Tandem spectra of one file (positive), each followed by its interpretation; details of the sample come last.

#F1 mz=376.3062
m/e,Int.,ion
79.055,3,
81.071,3,
83.086,2,
93.071,4,
97.102,4,
99.081,2,
105.070,2,
107.086,3,
109.101,2,
125.096,4,
133.101,2,
135.117,3,
137.060,6,C8H9O2+
141.128,11,C9H17O+
145.102,3,
147.116,2,
169.122,3,
189.113,6,C9H17O4+
259.207,2,
277.217,8,C18H29O2+ loss of C2H13NO3
278.221,3,
295.228,29,C18H31O3+ loss of C2H11NO2
296.229,8,
313.238,100,C18H33O4+ loss of C2H9NO
314.242,29,
376.304,6,C20H42NO5+ precursor
-> C20H42NO5+; most likely C20H38O5 as [M+NH4]+. No structure assigned. Retention 1090 s.

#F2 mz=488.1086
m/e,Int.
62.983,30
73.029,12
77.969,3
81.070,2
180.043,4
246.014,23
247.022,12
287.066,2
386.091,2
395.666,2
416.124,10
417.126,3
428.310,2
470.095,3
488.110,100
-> Small ions: 81.070 C6H9+, 73.029 C3H5O2+. Retention 1090 s.

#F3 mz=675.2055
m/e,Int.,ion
52.983,2,
81.034,4,C5H5O+
102.032,3,
103.054,5,C8H7+
130.992,3,
131.050,56,C9H7O+
137.060,92,C8H9O2+
159.042,7,C8H8NaO2+
179.794,3,
200.841,3,
242.821,3,
247.058,59,C11H12NaO5+
248.061,4,
315.085,5,C15H16NaO6+
539.149,6,
675.206,100,C34H36NaO13+ precursor
-> C34H36NaO13+; most likely C34H36O13 as [M+Na]+. No structure assigned. This ion alone may not settle the call. Retention 1096 s.

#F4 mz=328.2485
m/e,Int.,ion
55.055,4,
60.045,34,C2H6NO+
67.055,8,C5H7+
69.071,10,C5H9+
79.055,4,
81.071,10,C6H9+
83.086,5,C6H11+
85.065,2,
88.040,14,C3H6NO2+
91.055,2,
93.071,6,C7H9+
95.086,7,C7H11+
97.065,2,
97.102,3,
98.985,57,
106.050,100,C3H8NO3+
107.054,3,
107.086,4,
109.102,6,C8H13+
111.081,2,
116.995,3,
121.102,5,C9H13+
123.118,3,
125.097,4,C8H13O+
135.117,3,
139.112,2,
174.993,8,
176.989,4,
239.166,2,
252.997,4,
275.201,9,C18H27O2+ loss of 2 H2O + NH3
293.212,18,C18H29O3+ loss of H2O + NH3
310.240,2,
311.221,7,
328.249,21,C18H34NO4+ precursor
-> C18H34NO4+; most likely C18H33NO4 as [M+H]+. No structure assigned. Class: Carboxylic acids and derivatives. Retention 1097 s.

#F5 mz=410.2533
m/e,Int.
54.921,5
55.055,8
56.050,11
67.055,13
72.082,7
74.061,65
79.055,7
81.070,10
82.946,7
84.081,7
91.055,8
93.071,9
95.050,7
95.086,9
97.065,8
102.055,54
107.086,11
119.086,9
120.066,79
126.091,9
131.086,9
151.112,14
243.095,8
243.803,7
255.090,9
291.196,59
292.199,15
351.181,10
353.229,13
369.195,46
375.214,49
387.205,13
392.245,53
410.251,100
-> Neutral losses: H2O to 392.245, C3H9N to 351.181. Small ions: 151.112 C10H15O+, 131.086 C10H11+, 126.091 C7H12NO+, 120.066 C4H10NO3+, 119.086 C9H11+, 107.086 C8H11+, 102.055 C4H8NO2+, 97.065 C6H9O+, 95.086 C7H11+, 95.050 C6H7O+, 93.071 C7H9+, 91.055 C7H7+, 84.081 C5H10N+, 81.070 C6H9+, 79.055 C6H7+, 74.061 C3H8NO+, 56.050 C3H6N+, 55.055 C4H7+. Retention 1101 s.

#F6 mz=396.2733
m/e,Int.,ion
56.050,5,C3H6N+
67.055,6,C5H7+
69.070,3,C5H9+
70.066,5,C4H8N+
74.061,3,C3H8NO+
79.055,4,C6H7+
81.070,9,C6H9+
88.076,4,C4H10NO+
93.070,5,C7H9+
95.086,5,C7H11+
102.055,15,C4H8NO2+
104.071,3,C4H10NO2+
107.079,2,
107.086,3,C8H11+
109.102,2,C8H13+
112.076,5,C6H10NO+
119.085,2,C9H11+
120.066,11,C4H10NO3+
121.101,4,C9H13+
123.081,4,C8H11O+
147.118,2,C11H15+
201.130,3,
277.217,5,C18H29O2+
324.081,3,
325.235,3,
333.033,3,
360.077,3,
360.253,3,
378.265,5,C22H36NO4+ loss of H2O
396.275,100,C22H38NO5+ precursor
-> C22H38NO5+; most likely C22H37NO5 as [M+H]+. No structure assigned. Class: Carboxylic acids and derivatives. Retention 1103 s.

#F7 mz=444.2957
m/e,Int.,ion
62.982,4,
67.055,21,C5H7+
71.086,6,C5H11+
73.029,14,C3H5O2+
79.055,9,C6H7+
81.070,30,C6H9+
83.086,4,C6H11+
84.045,98,C4H6NO+
85.102,5,C6H13+
90.056,12,C3H8NO2+
91.055,5,C7H7+
93.070,13,C7H9+
95.086,28,C7H11+
99.081,11,C6H11O+
102.056,59,C4H8NO2+
107.086,11,C8H11+
109.029,4,C6H5O2+
109.102,10,C8H13+
113.097,4,
130.050,84,C5H8NO3+
131.053,4,
135.118,4,C10H15+
148.061,100,C5H10NO4+
149.064,5,
205.071,4,C8H13O6+
243.211,4,C18H27+
261.221,5,
279.232,30,C18H31O2+
280.235,5,
364.249,15,C21H34NO4+ loss of C2H8O3
380.281,9,C22H38NO4+ loss of CH2O2 + H2O
382.259,34,C21H36NO5+ loss of C2H6O2
408.275,23,
426.287,28,C23H40NO6+ loss of H2O
427.289,14,
444.291,5,
-> [M+H]+ of C23H41NO7; a weak lead is 2-(17-carboxyheptadecanoylamino)pentanedioic acid, O=C(O)CCCCCCCCCCCCCCCCC(=O)NC(CCC(=O)O)C(=O)O or something close to it. Class: Carboxylic acids and derivatives. Retention 1103 s.
Ranked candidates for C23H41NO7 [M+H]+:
17% 2-(17-carboxyheptadecanoylamino)pentanedioic acid, O=C(O)CCCCCCCCCCCCCCCCC(=O)NC(CCC(=O)O)C(=O)O
5% O=C(O)CCC(NC(=O)CCCCCCCC1OC1CCCCCCCCO)C(=O)O (in silico)
4% CCCCCCC(O)CC1OC1CCCCCCCC(=O)NC(CCC(=O)O)C(=O)O (in silico)
74% other

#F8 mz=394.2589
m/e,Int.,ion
52.990,5,
56.050,24,C3H6N+
61.027,5,
63.909,6,
69.071,7,C5H9+
74.061,44,C3H8NO+
81.070,8,C6H9+
91.055,7,C7H7+
93.070,7,C7H9+
95.086,14,C7H11+
102.055,62,C4H8NO2+
109.066,6,C7H9O+
115.114,7,
120.066,46,C4H10NO3+
133.101,8,C10H13+
192.810,7,
263.963,6,
275.201,27,C18H27O2+
341.218,6,
353.229,37,
376.248,65,
394.262,100,C22H36NO5+ precursor
-> Ion formula C22H36NO5+; adduct and structure open. Retention 1106 s.

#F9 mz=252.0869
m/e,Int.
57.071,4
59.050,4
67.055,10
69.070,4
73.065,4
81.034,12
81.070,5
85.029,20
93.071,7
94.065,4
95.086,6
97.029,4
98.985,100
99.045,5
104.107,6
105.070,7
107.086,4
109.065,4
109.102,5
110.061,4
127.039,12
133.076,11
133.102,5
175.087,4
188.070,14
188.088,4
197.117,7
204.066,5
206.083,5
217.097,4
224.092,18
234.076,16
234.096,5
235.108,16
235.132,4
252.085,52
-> Neutral losses: H2O to 234.076, CO to 224.092. Small ions: 127.039 C6H7O3+, 105.070 C8H9+, 95.086 C7H11+, 93.071 C7H9+, 85.029 C4H5O2+, 81.070 C6H9+, 81.034 C5H5O+. Retention 1108 s.

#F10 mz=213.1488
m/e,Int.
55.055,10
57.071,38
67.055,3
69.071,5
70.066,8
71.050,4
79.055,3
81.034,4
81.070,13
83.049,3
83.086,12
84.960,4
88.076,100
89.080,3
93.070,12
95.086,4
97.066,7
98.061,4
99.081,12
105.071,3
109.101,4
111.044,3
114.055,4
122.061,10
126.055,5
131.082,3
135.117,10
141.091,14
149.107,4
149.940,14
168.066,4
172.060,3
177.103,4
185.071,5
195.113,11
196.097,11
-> C12H21O3+; most likely C12H20O3 as [M+H]+. No structure assigned. Retention 1109 s.

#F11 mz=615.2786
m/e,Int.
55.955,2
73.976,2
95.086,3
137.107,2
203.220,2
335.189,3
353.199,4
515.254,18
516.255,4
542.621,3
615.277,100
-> Best ion formula, uncertain: C28H48KO12+. This ion alone may not settle the call. Retention 1109 s.

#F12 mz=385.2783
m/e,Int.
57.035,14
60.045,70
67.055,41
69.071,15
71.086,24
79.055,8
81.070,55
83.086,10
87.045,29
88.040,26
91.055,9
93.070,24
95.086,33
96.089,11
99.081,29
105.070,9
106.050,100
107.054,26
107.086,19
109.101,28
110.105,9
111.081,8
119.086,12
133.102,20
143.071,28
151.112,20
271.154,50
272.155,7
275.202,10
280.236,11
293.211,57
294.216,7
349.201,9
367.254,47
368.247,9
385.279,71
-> Best ion formula, uncertain: C21H38NO5+. The selected precursor is its M+1 isotope peak. Retention 1109 s.

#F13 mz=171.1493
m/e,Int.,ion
55.055,8,C4H7+
70.066,2,
72.045,72,C3H6NO+ loss of C6H13N
73.048,2,
83.086,22,C6H11+ loss of C3H8N2O
84.045,2,
84.081,2,
89.072,86,C3H9N2O+ loss of C6H10
90.075,4,
98.061,7,C5H8NO+ loss of C4H11N
111.056,3,
126.055,26,
126.092,2,
130.087,3,
144.065,4,
148.977,3,
153.066,5,
154.086,2,
171.150,100,C9H19N2O+ precursor
-> [M+H]+ of C9H18N2O; a weak lead is 3-Cyclohexyl-1,1-dimethylurea, CN(C)C(=O)NC1CCCCC1 or something close to it. Retention 1110 s.
Ranked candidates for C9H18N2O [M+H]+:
26% 3-Cyclohexyl-1,1-dimethylurea, CN(C)C(=O)NC1CCCCC1
74% other

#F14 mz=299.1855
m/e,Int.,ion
55.055,22,C4H7+
57.071,5,C4H9+
60.045,51,
67.055,26,C5H7+
69.071,31,C5H9+
79.055,14,C6H7+
81.071,37,C6H9+
83.050,29,C5H7O+
83.086,16,C6H11+
88.040,24,
89.060,34,C4H9O2+
90.056,23,
91.055,5,C7H7+
93.071,27,C7H9+
95.086,21,C7H11+
97.065,14,C6H9O+
101.060,51,C5H9O2+
106.050,100,
107.086,22,C8H11+
109.102,12,C8H13+
111.044,56,C6H7O2+
121.102,5,C9H13+
129.055,50,C6H9O3+
130.939,17,
133.086,22,C6H13O3+
135.117,28,C10H15+
147.066,29,C6H11O4+
149.132,7,C11H17+
153.128,26,C10H17O+
171.138,14,C10H19O2+
177.112,5,
187.002,12,
281.177,6,C16H25O4+ loss of H2O
282.170,52,
283.175,30,
299.185,5,C16H27O5+ precursor
-> Ion formula C16H27O5+; adduct and structure open. This ion alone may not settle the call. Retention 1112 s.

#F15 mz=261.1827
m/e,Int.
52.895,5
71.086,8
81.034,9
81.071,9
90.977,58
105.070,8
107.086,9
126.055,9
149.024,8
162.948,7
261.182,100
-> Small ions: 107.086 C8H11+, 81.071 C6H9+, 81.034 C5H5O+, 71.086 C5H11+. Retention 1113 s.

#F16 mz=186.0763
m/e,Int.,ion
55.055,6,C4H7+
57.071,4,
69.034,17,C4H5O+
70.066,3,
80.050,19,C5H6N+
81.034,32,C5H5O+
83.086,23,C6H11+
84.045,15,C4H6NO+
85.029,16,C4H5O2+
88.022,100,
95.061,4,
96.045,8,C5H6NO+ loss of C3H6O3
97.029,8,C5H5O2+ loss of C3H7NO2
98.061,16,C5H8NO+ loss of C3H4O3
99.045,6,C5H7O2+ loss of C3H5NO2
108.045,3,
109.029,10,C6H5O2+ loss of C2H7NO2
109.077,12,
110.061,5,C6H8NO+ loss of C2H4O3
122.061,56,C7H8NO+ loss of CH2O2 + H2O
124.040,4,
126.056,62,C6H8NO2+ loss of C2H4O2
127.039,11,C6H7O3+ loss of C2H5NO
128.071,3,
138.055,22,C7H8NO2+ loss of CH4O2
140.071,3,
144.066,77,C6H10NO3+ loss of C2H2O
145.069,9,
146.081,7,
150.056,23,C8H8NO2+ loss of 2 H2O
150.074,8,
151.087,11,
168.066,24,C8H10NO3+ loss of H2O
168.085,4,
169.098,15,
186.077,60,C8H12NO4+ precursor
-> Ion formula C8H12NO4+; adduct and structure open. Retention 1115 s.
Ranked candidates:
22% N-Acetyl-D-Mannosamine, CC(=O)NC(C=O)C(O)C(O)C(O)CO as [M+H-2H2O]+
6% 2-Acetamidoglucal, CC(=O)NC1=COC(CO)C(O)C1O as [M+H-H2O]+
4% CC(=O)NC1C2OCC(O2)C(O)C1O as [M+H-H2O]+
68% other

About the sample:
Organism or sample type: Cyrtopodium glutiniferum
MS platform: Q Exactive Plus
Preparation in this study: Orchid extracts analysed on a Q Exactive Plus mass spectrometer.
Title: Cyrtopodium glutiniferum Atlantic Forest
Repository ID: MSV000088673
